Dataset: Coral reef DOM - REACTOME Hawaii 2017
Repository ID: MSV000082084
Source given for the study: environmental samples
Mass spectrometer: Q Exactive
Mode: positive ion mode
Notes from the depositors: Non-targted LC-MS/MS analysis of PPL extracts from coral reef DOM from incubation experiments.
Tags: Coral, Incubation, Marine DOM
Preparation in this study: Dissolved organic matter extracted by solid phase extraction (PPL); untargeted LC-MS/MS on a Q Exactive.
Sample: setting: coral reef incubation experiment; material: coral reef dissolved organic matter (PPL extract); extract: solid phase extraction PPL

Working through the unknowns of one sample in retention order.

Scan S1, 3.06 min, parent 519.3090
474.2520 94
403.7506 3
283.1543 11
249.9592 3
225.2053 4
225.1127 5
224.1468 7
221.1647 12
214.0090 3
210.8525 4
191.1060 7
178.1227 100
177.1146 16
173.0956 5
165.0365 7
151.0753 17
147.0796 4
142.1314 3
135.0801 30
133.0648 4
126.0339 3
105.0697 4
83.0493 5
Low-mass fragments fit 135.0801 C9H11O+.

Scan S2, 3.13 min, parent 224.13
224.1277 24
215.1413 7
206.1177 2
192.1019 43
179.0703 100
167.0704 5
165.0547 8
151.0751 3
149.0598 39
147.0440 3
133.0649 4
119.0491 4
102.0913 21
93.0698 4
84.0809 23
Low-mass fragments fit 167.0704 C9H11O3+, 102.0913 C5H12NO+, 84.0809 C5H10N+. Possible markers: 84.0809 (lysine or pipecolate immonium).

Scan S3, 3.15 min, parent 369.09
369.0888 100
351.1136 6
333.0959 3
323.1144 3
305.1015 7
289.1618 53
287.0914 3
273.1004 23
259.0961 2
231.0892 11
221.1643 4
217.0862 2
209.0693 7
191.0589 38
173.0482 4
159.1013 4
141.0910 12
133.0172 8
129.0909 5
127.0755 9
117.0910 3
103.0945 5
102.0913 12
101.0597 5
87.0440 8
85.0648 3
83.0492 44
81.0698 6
Likely metal adduct ion. Estimated probability 0.53.

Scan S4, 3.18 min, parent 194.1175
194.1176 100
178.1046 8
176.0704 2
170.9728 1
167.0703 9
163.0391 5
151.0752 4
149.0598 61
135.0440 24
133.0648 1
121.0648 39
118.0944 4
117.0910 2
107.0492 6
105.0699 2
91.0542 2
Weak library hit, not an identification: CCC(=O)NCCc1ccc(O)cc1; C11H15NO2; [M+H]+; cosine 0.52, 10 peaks. Low-mass fragments fit 121.0648 C8H9O+, 107.0492 C7H7O+.

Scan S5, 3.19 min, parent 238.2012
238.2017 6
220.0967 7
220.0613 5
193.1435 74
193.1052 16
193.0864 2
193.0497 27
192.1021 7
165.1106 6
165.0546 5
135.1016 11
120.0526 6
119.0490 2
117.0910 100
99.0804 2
Low-mass fragments fit 135.1016 C6H15O3+.

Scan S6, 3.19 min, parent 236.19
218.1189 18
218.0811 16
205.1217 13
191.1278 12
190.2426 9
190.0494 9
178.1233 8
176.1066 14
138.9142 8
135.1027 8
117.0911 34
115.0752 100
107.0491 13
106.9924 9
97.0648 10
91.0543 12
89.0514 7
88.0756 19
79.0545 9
Not annotated.

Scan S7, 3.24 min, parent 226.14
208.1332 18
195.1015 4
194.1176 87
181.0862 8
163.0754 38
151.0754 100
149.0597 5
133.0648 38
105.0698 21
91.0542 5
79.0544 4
No annotation.

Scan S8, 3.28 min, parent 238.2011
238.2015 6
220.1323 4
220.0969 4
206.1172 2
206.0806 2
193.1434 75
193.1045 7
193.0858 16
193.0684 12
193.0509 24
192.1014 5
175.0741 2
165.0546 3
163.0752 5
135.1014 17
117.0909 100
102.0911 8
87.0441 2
Low-mass fragments fit 135.1014 C6H15O3+.

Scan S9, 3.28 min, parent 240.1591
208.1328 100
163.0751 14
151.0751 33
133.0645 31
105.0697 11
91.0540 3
Low-mass fragments fit 105.0697 C8H9+.

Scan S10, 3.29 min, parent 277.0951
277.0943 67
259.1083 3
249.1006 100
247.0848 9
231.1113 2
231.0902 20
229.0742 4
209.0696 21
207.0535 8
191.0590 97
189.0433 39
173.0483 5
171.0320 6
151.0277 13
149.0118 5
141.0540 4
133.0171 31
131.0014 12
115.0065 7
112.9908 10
Reads as calcium adduct ion (CaC10H21O6+). Estimated probability 0.94.

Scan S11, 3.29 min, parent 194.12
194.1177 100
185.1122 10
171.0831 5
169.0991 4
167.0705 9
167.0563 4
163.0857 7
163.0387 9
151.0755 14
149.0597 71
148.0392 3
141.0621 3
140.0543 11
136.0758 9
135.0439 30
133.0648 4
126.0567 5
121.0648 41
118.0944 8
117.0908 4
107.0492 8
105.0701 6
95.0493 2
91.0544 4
Low-mass fragments fit 117.0908 C6H13O2+.

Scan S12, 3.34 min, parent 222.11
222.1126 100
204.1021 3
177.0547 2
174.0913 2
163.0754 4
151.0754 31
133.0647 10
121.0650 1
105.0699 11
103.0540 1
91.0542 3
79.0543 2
Low-mass fragments fit 79.0543 C6H7+.

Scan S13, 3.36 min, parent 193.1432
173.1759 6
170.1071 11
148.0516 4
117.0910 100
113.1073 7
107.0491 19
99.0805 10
Low-mass fragments fit 117.0910 C6H13O2+, 113.1073 C6H13N2+.

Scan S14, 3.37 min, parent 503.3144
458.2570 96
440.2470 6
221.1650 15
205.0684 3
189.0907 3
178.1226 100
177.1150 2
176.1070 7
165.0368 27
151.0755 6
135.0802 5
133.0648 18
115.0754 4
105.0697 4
Low-mass fragments fit 151.0755 C9H11O2+.

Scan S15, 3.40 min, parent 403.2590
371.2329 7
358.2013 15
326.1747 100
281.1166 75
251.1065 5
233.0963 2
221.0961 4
Unknown.

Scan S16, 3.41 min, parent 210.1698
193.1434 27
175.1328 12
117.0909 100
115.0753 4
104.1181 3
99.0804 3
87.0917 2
Unknown.

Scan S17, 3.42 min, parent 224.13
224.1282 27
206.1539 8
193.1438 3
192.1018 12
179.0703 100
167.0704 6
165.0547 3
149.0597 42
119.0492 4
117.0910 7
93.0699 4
Low-mass fragments fit 167.0704 C9H11O3+, 117.0910 C6H13O2+.

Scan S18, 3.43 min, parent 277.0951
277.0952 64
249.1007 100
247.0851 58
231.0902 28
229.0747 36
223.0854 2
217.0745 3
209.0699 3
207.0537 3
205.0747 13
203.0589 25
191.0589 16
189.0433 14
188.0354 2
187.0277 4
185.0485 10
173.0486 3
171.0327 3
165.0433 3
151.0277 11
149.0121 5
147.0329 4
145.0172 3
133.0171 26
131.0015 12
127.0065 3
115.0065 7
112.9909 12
Reads as calcium adduct ion (CaC10H21O6+). Estimated probability 0.95.

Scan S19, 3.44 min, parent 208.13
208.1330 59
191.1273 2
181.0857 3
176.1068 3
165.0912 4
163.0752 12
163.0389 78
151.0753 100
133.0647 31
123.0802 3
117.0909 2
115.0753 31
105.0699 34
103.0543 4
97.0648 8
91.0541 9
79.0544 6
Low-mass fragments fit 115.0753 C6H11O2+, 97.0648 C6H9O+.
